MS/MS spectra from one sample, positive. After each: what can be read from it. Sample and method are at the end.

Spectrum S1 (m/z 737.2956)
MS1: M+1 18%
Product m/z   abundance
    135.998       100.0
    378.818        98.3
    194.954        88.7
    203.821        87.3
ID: Best ion formula, uncertain: C28H54KN6O10S2+. Another ion of the same compound would help confirm this. RT 366 s. CE 50.

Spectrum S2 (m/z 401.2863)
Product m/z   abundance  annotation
     86.096       100.0   C5H12N+
     70.065        84.1    C4H8N+
    175.119        31.3 C6H15N4O2+
    401.287        22.3 C18H37N6O4+ (precursor)
    116.071        12.9 C5H10NO2+
     60.055        11.5
    199.181        11.0 C11H23N2O+
    158.092         8.1 C6H12N3O2+
    115.086         7.8 C5H11N2O+
    271.176         7.7 C12H23N4O3+
    128.882         7.2
     84.080         7.2   C5H10N+
    267.236         6.3
    102.920         5.8
    313.329         5.8
ID: [M+H]+ of C18H36N6O4; probably isoleucylleucylarginine, CCC(C)C(N)C(=O)NC(CC(C)C)C(=O)NC(CCCN=C(N)N)C(=O)O or a near isomer. RT 388 s. CE 50.

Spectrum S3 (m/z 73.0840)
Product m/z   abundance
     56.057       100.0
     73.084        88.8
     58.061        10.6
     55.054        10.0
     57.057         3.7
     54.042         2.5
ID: Ion formula C4H10N+; adduct and structure open. The selected precursor is its M+1 isotope peak. RT 389 s. CE 50.

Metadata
Source: Escherichia coli
Mass spectrometer: Thermo Orbitrap Exploris 240
This injection: strain: clinical isolate; dose: 4x MIC; time: 2 h; material: culture supernatant
Data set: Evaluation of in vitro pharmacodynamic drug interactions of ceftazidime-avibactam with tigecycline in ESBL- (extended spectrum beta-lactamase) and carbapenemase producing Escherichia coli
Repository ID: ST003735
